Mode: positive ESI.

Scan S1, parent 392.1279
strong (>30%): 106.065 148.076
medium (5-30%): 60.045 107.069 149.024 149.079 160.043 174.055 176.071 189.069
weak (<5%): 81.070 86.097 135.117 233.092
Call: [M+H]+ of C18H21N3O5S; a weak lead is CC(=O)NC(C(=O)NC1C(=O)N2C1SC(C)(C)C2C(=O)O)c1ccccc1 or something close to it. Estimated probability 0.69. tR 180 s.
Structure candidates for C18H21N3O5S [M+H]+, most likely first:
CC(=O)NC(C(=O)NC1C(=O)N2C1SC(C)(C)C2C(=O)O)c1ccccc1, p=0.69
something else, p=0.31
Fragment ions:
60.045 C2H6NO+
86.097 C5H12N+
106.065 C7H8N+
148.076 C9H10NO+
149.024 C8H5O3+
160.043 C6H10NO2S+
174.055 C10H8NO2+
176.071 C10H10NO2+

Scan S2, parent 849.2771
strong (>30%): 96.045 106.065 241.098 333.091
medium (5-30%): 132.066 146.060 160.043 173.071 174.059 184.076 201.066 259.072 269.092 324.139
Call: By mass alone: 132.066 C5H10NO3+, 106.065 C7H8N+, 96.045 C5H6NO+. No formula scored well. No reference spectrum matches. tR 178 s.

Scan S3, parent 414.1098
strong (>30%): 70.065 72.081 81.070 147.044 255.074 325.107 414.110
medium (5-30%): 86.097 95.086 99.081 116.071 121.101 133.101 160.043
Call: [M+Na]+ of C18H21N3O5S; a weak lead is CC(=O)NC(C(=O)NC1C(=O)N2C1SC(C)(C)C2C(=O)O)c1ccccc1 or something close to it. This ion alone may not settle the call. Estimated probability 0.66. tR 180 s.
Fragment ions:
70.065 C4H8N+
72.081 C4H10N+
81.070 C6H9+
86.097 C5H12N+
95.086 C7H11+
99.081 C6H11O+
116.071 C5H10NO2+
121.101 C9H13+
133.101 C10H13+
147.044 C9H7O2+
160.043 C6H10NO2S+
255.074 C12H12N2NaO3+ loss of C6H9NO2S
414.110 C18H21N3NaO5S+ (precursor)

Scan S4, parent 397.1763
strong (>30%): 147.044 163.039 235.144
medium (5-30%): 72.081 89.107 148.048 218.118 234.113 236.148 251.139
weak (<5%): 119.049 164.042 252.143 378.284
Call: Likely O=C(C=Cc1ccc(O)cc1)NCCCCNC(=O)C=Cc1ccc(O)c(O)c1 (C22H24N2O5, [M+H]+). Estimated probability 0.75. tR 179 s.
Structure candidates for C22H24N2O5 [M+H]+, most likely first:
O=C(C=Cc1ccc(O)cc1)NCCCCNC(=O)C=Cc1ccc(O)c(O)c1, p=0.75
something else, p=0.25
Fragment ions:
72.081 C4H10N+
89.107 C4H13N2+
147.044 C9H7O2+ coumaroyl acylium
163.039 C9H7O3+ caffeoyl acylium
218.118 C13H16NO2+ (*CCCCNC(=O)C=Cc1ccc(O)cc1)
234.113 C13H16NO3+ (*CCCCNC(=O)C=Cc1ccc(O)c(O)c1)
235.144 C13H19N2O2+ (*NCCCCNC(=O)C=Cc1ccc(O)cc1)
251.139 C13H19N2O3+ (*NCCCCNC(=O)C=Cc1ccc(O)c(O)c1)

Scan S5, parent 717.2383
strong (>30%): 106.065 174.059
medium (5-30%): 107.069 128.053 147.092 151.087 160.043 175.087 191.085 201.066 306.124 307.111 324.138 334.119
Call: [M+H]+ of C32H40N6O9S2; a weak lead is CC1(C)SC(CN(C(=O)O)C(=O)C(NC(=O)C(NC(=O)C(N)c2ccccc2)C2NC(C(=O)O)C(C)(C)S2)c2ccccc2)NC1C(=O)O or something close to it. Estimated probability 0.51. tR 173 s.
Structure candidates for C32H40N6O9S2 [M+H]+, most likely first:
CC1(C)SC(CN(C(=O)O)C(=O)C(NC(=O)C(NC(=O)C(N)c2ccccc2)C2NC(C(=O)O)C(C)(C)S2)c2ccccc2)NC1C(=O)O, p=0.40
CC1(C)SC(C(NC(=O)C(NC(=O)C(NC(=O)C(N)c2ccccc2)C2NC(C(=O)O)C(C)(C)S2)c2ccccc2)C(=O)O)NC1C(=O)O, p=0.16
something else, p=0.44
Fragment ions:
106.065 C7H8N+
128.053 C6H10NS+
147.092 C9H11N2+
151.087 C8H11N2O+
160.043 C6H10NO2S+
174.059 C7H12NO2S+
175.087 C10H11N2O+

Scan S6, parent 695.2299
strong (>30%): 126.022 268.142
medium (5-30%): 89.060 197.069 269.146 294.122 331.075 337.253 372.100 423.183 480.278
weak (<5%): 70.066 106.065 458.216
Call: [M+Na]+ of C31H40N6O7S2; a weak lead is CC1(C)SC(CNC(=O)C(NC(=O)C(NC(=O)C(N)c2ccccc2)C2NC(C(=O)O)C(C)(C)S2)c2ccccc2)NC1C(=O)O or something close to it. This ion alone may not settle the call. Estimated probability 0.55. tR 179 s.
Fragment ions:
70.066 C4H8N+
106.065 C7H8N+
126.022 C2H8NO3S+
197.069 C10H10N2NaO+
268.142 C14H19N3NaO+

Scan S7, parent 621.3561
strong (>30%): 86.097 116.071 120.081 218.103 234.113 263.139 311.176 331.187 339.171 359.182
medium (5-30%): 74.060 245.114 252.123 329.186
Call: By mass alone: 120.081 C8H10N+, 116.071 C5H10NO2+, 86.097 C5H12N+, 74.060 C3H8NO+. Commonly read as 120.081 (phenylalanine immonium), 86.097 (leucine or isoleucine immonium), though other structures fit. No formula scored well. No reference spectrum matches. tR 179 s.

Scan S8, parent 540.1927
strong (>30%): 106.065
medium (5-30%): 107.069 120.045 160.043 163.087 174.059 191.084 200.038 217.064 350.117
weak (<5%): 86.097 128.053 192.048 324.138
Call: Ion formula probably C26H30N5O6S+. This ion alone may not settle the call. Estimated probability 0.74. tR 171 s.
Fragment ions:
86.097 C5H12N+
106.065 C7H8N+
120.045 C7H6NO+
128.053 C6H10NS+
160.043 C6H10NO2S+
163.087 C9H11N2O+
174.059 C7H12NO2S+
191.084 C7H15N2O2S+
192.048 C10H10NOS+
200.038 C8H10NO3S+

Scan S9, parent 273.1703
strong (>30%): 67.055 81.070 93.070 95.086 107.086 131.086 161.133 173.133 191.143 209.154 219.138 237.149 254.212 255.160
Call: Precursor loses H2O to 255.160, 2 H2O to 237.149, 3 H2O to 219.138, CH2O2 + H2O to 209.154. By mass alone: 107.086 C8H11+, 95.086 C7H11+, 93.070 C7H9+, 81.070 C6H9+, 67.055 C5H7+. No formula scored well. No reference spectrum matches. tR 171 s.

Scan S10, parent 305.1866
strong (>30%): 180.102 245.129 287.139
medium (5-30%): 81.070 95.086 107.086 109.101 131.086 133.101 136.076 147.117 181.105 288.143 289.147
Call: Ion formula probably C17H25N2O3+. The call may need more than this one scan. Estimated probability 0.68. tR 176 s.
Structure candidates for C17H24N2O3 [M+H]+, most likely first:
CC(NC(Cc1ccccc1)C(=O)O)C(=O)NC1CCCC1 (in silico), p=0.11
something else, p=0.89
Fragment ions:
81.070 C6H9+
95.086 C7H11+
107.086 C8H11+ loss of C9H14N2O3
109.101 C8H13+ loss of C9H12N2O3
131.086 C10H11+ loss of C7H14N2O3
133.101 C10H13+ loss of C7H12N2O3
136.076 C8H10NO+ loss of C9H15NO2
147.117 C11H15+ loss of C6H10N2O3
180.102 C10H14NO2+ loss of C7H11NO
245.129 C14H17N2O2+ loss of C3H8O

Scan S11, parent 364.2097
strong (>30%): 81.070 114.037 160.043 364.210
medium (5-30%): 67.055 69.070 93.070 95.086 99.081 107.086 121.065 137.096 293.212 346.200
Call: Ion formula probably C18H31NNaO5+. A better scan would help confirm this. Estimated probability 0.77. tR 175 s.
Fragment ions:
67.055 C5H7+
69.070 C5H9+
81.070 C6H9+
93.070 C7H9+
95.086 C7H11+
99.081 C6H11O+
107.086 C8H11+
121.065 C8H9O+
137.096 C9H13O+
293.212 C18H29O3+ loss of H2NNaO2
346.200 C18H29NNaO4+ loss of H2O
364.210 C18H31NNaO5+ (precursor)

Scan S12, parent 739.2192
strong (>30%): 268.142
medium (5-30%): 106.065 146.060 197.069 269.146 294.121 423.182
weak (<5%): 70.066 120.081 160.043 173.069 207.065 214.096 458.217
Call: Ion C32H40N6NaO9S2+, likely [M+Na]+ of C32H40N6O9S2; structure open. This ion alone may not settle the call. Estimated probability 0.87. tR 177 s.
Fragment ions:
70.066 C4H8N+
106.065 C7H8N+
146.060 C9H8NO+
160.043 C6H10NO2S+
197.069 C10H10N2NaO+
268.142 C14H19N3NaO+

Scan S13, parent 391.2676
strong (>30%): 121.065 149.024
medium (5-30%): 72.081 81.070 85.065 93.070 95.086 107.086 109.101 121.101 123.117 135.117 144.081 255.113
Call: By mass alone: 144.081 C10H10N+, 135.117 C10H15+, 123.117 C9H15+, 121.101 C9H13+, 121.065 C8H9O+, 109.101 C8H13+, 107.086 C8H11+, 95.086 C7H11+, 93.070 C7H9+, 85.065 C5H9O+, 81.070 C6H9+, 72.081 C4H10N+. No formula scored well. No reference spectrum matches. tR 172 s.

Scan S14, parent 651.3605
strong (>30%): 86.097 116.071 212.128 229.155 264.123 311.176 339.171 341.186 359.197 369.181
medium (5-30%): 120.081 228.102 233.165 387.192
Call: Ion formula probably C32H51N4O10+. Estimated probability 0.64. tR 176 s.
Fragment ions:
86.097 C5H12N+
116.071 C5H10NO2+
120.081 C8H10N+
212.128 C11H18NO3+
228.102 C14H14NO2+
229.155 C11H21N2O3+
233.165 C14H21N2O+
264.123 C14H18NO4+
311.176 C19H23N2O2+
339.171 C20H23N2O3+
341.186 C20H25N2O3+
359.197 C20H27N2O4+
369.181 C21H25N2O4+
387.192 C21H27N2O5+

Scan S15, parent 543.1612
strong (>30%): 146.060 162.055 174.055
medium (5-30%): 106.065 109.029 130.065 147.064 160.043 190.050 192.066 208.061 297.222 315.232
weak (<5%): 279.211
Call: By mass alone: 130.065 C9H8N+, 109.029 C6H5O2+, 106.065 C7H8N+. No formula scored well. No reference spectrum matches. tR 172 s.

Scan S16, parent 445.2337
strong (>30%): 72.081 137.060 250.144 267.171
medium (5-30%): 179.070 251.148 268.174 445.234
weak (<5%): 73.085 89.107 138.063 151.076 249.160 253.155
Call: Tentatively JBIR-94, COc1cc(CCC(=O)NCCCCNC(=O)CCc2ccc(O)c(OC)c2)ccc1O (C24H32N2O6, [M+H]+). Estimated probability 0.70. tR 177 s.
Structure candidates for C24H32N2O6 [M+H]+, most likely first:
JBIR-94, COc1cc(CCC(=O)NCCCCNC(=O)CCc2ccc(O)c(OC)c2)ccc1O, p=0.70
something else, p=0.30
Fragment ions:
72.081 C4H10N+
137.060 C8H9O2+
179.070 C10H11O3+
249.160 C14H21N2O2+ loss of C10H12O4
250.144 C14H20NO3+ loss of C10H13NO3
267.171 C14H23N2O3+ loss of C10H10O3
445.234 C24H33N2O6+ (precursor)

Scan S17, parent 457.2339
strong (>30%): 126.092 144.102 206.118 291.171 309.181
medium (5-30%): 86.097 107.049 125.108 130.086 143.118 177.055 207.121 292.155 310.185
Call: Ion formula probably C25H33N2O6+. Estimated probability 0.50. tR 176 s.
Structure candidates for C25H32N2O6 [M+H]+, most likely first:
O=C(O)CCCN(CCCNC(=O)CCc1ccc(O)cc1)C(=O)CCc1ccc(O)cc1 (in silico), p=0.12
something else, p=0.88
Fragment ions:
86.097 C5H12N+
107.049 C7H7O+
125.108 C7H13N2+
126.092 C7H12NO+
130.086 C6H12NO2+
143.118 C7H15N2O+
144.102 C7H14NO2+
177.055 C10H9O3+
206.118 C12H16NO2+
291.171 C16H23N2O3+ loss of C9H10O3
292.155 C16H22NO4+ loss of C9H11NO2
309.181 C16H25N2O4+ loss of C9H8O2

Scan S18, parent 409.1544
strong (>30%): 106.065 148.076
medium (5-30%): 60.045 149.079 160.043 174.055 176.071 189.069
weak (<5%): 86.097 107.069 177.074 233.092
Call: [M+NH4]+ of C18H21N3O5S; probably CC(=O)NC(C(=O)NC1C(=O)N2C1SC(C)(C)C2C(=O)O)c1ccccc1 or a near isomer. Class: Peptidomimetics. Estimated probability 0.71. tR 180 s.
Structure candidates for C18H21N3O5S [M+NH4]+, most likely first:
CC(=O)NC(C(=O)NC1C(=O)N2C1SC(C)(C)C2C(=O)O)c1ccccc1, p=0.71
something else, p=0.29
Fragment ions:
60.045 C2H6NO+
106.065 C7H8N+
148.076 C9H10NO+
160.043 C6H10NO2S+
174.055 C10H8NO2+
176.071 C10H10NO2+
233.092 C12H13N2O3+ loss of C6H12N2O2S

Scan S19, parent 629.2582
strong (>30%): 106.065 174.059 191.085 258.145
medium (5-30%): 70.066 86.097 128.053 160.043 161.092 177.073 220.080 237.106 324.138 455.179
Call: By mass alone: 161.092 C6H13N2O3+, 106.065 C7H8N+, 86.097 C5H12N+, 70.066 C4H8N+. Commonly read as 86.097 (leucine or isoleucine immonium), 70.066 (proline immonium), though other structures fit. No formula scored well. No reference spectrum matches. tR 177 s.

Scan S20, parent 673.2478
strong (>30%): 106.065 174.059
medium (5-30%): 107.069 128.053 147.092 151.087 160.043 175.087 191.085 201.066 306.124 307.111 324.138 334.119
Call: [M+H]+ of C31H40N6O7S2; a weak lead is CC1(C)SC(CNC(=O)C(NC(=O)C(NC(=O)C(N)c2ccccc2)C2NC(C(=O)O)C(C)(C)S2)c2ccccc2)NC1C(=O)O or something close to it. Estimated probability 0.52. tR 177 s.
Structure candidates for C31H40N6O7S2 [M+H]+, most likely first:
CC1(C)SC(CNC(=O)C(NC(=O)C(NC(=O)C(N)c2ccccc2)C2NC(C(=O)O)C(C)(C)S2)c2ccccc2)NC1C(=O)O, p=0.41
something else, p=0.59
Fragment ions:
106.065 C7H8N+
128.053 C6H10NS+
147.092 C9H11N2+
151.087 C8H11N2O+
160.043 C6H10NO2S+
174.059 C7H12NO2S+
175.087 C10H11N2O+

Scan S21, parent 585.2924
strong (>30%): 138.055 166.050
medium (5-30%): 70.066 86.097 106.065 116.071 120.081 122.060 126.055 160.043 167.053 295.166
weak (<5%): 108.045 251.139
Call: Ion formula probably C30H41N4O8+. This ion alone may not settle the call. Estimated probability 0.64. tR 174 s.
Fragment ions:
70.066 C4H8N+
86.097 C5H12N+
106.065 C7H8N+
108.045 C6H6NO+
116.071 C5H10NO2+
120.081 C8H10N+
122.060 C7H8NO+
126.055 C6H8NO2+
138.055 C7H8NO2+
166.050 C8H8NO3+
295.166 C15H23N2O4+

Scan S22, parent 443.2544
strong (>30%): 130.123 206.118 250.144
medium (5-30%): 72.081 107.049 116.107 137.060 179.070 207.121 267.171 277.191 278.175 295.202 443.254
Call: Ion C25H35N2O5+, likely [M+H]+ of C25H34N2O5; structure open. Estimated probability 0.78. tR 174 s.
Structure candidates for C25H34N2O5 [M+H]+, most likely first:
O=C(CCc1ccc(O)cc1)NCCCN(CCCCO)C(=O)CCc1ccc(O)cc1 (in silico), p=0.18
something else, p=0.82
Fragment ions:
72.081 C4H10N+
107.049 C7H7O+
116.107 C6H14NO+
130.123 C7H16NO+
137.060 C8H9O2+
179.070 C10H11O3+
206.118 C12H16NO2+
250.144 C14H20NO3+ loss of C11H15NO2
267.171 C14H23N2O3+ loss of C11H12O2
277.191 C16H25N2O2+ loss of C9H10O3
278.175 C16H24NO3+ loss of C9H11NO2
295.202 C16H27N2O3+ loss of C9H8O2
443.254 C25H35N2O5+ (precursor)

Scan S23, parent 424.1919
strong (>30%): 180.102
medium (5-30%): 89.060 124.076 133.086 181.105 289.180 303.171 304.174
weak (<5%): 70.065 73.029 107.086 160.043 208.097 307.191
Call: By mass alone: 133.086 C6H13O3+, 124.076 C7H10NO+, 89.060 C4H9O2+. No formula scored well. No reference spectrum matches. tR 171 s.

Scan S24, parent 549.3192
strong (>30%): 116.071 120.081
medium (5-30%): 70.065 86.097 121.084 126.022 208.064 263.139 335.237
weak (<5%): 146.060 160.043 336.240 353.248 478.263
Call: By mass alone: 120.081 C8H10N+, 116.071 C5H10NO2+, 86.097 C5H12N+, 70.065 C4H8N+. Commonly read as 120.081 (phenylalanine immonium), though other structures fit. No formula scored well. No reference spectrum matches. tR 178 s.

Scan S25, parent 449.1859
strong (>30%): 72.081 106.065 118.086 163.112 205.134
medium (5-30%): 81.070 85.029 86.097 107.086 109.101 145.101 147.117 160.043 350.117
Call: Ranked ion formulas (unconfirmed): C21H29N4O5S+ 0.67; C29H25N2O3+ 0.16. The first would be C21H28N4O5S as [M+H]+. If C21H29N4O5S+: fragment formulas: 350.117 C16H20N3O4S+, 205.134 C12H17N2O+, 163.112 C11H15O+, 160.043 C6H10NO2S+, 147.117 C11H15+, 145.101 C11H13+, 118.086 C5H12NO2+, 109.101 C8H13+, 107.086 C8H11+, 106.065 C7H8N+, 86.097 C5H12N+, 85.029 C4H5O2+, 81.070 C6H9+, 72.081 C4H10N+. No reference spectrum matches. tR 173 s.

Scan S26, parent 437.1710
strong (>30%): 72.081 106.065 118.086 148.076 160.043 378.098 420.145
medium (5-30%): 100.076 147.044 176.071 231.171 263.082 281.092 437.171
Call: Ion formula probably C24H25N2O6+. A better scan would help confirm this. Estimated probability 0.78. tR 177 s.
Fragment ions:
72.081 C4H10N+
100.076 C5H10NO+
106.065 C7H8N+
118.086 C5H12NO2+
147.044 C9H7O2+
148.076 C9H10NO+
176.071 C10H10NO2+
263.082 C16H11N2O2+ loss of C8H14O4
281.092 C16H13N2O3+ loss of C8H12O3
378.098 C21H16NO6+ loss of C3H9N
420.145 C24H22NO6+ loss of NH3
437.171 C24H25N2O6+ (precursor)

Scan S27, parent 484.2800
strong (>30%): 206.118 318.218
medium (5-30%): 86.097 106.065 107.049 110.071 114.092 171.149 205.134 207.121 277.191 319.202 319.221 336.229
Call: Tentatively CC(=O)NCCCCN(CCCNC(=O)CCc1ccc(O)cc1)C(=O)CCc1ccc(O)cc1 (C27H37N3O5, [M+H]+). A better scan would help confirm this. Estimated probability 0.57. tR 175 s.
Structure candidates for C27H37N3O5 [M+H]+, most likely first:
CC(=O)NCCCCN(CCCNC(=O)CCc1ccc(O)cc1)C(=O)CCc1ccc(O)cc1, p=0.57
something else, p=0.43
Fragment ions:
86.097 C5H12N+
106.065 C7H8N+
107.049 C7H7O+
110.071 C5H8N3+
114.092 C6H12NO+
171.149 C9H19N2O+
205.134 C12H17N2O+
206.118 C12H16NO2+
277.191 C16H25N2O2+
318.218 C18H28N3O2+ loss of C9H10O3
319.202 C18H27N2O3+ loss of C9H11NO2
336.229 C18H30N3O3+ loss of C9H8O2

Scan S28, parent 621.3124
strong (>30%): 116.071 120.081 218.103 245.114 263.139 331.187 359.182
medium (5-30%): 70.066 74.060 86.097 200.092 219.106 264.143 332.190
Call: Ion C30H45N4O10+, likely [M+H]+ of C30H44N4O10; structure open. Estimated probability 0.82. tR 176 s.
Fragment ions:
70.066 C4H8N+
74.060 C3H8NO+
86.097 C5H12N+
116.071 C5H10NO2+
120.081 C8H10N+
200.092 C9H14NO4+
218.103 C9H16NO5+
245.114 C10H17N2O5+
263.139 C14H19N2O3+
331.187 C15H27N2O6+
359.182 C16H27N2O7+

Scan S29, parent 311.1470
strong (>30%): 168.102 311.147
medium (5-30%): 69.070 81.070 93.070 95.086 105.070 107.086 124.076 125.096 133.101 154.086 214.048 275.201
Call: Ion formula probably C14H24NaO6+. A better scan would help confirm this. tR 172 s.

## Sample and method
Organism: Mus musculus
Mass spectrometer: Q Exactive
Preparation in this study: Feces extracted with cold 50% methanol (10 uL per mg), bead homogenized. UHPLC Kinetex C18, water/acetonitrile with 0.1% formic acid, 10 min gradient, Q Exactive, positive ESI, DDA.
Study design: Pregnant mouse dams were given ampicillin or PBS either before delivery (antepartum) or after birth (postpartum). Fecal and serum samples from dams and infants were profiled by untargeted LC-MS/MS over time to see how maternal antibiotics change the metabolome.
Method: C18 positive mode DDA Q Exactive
Material: feces
Study: Maternal Infant Mouse Antibiotics
MassIVE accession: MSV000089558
